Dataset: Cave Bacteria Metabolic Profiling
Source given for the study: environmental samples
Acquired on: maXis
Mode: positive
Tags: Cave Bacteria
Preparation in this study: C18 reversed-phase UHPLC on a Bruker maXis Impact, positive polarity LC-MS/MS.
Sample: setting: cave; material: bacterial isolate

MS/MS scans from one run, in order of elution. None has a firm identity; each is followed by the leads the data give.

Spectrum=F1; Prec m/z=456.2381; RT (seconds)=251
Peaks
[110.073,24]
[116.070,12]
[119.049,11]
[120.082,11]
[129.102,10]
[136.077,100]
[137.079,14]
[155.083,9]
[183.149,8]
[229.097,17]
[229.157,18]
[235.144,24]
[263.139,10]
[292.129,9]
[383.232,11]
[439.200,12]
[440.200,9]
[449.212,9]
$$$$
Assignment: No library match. Formula: undetermined. Fragments with one fitting formula: 116.070 C5H10NO2+.

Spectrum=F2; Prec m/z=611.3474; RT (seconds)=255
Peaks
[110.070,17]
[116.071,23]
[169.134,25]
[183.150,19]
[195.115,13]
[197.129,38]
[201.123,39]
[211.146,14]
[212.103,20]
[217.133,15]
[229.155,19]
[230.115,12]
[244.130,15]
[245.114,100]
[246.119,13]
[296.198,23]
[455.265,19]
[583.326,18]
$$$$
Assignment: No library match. Formula: undetermined. Fragments with one fitting formula: 116.071 C5H10NO2+.

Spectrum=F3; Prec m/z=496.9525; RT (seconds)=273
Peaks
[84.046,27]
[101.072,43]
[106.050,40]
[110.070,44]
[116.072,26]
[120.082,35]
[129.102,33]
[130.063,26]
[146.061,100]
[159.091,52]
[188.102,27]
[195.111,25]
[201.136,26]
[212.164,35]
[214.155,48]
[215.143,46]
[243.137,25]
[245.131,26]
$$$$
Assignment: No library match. Formula: undetermined. Fragments with one fitting formula: 116.072 C5H10NO2+, 106.050 C3H8NO3+, 101.072 C4H9N2O+, 84.046 C4H6NO+.
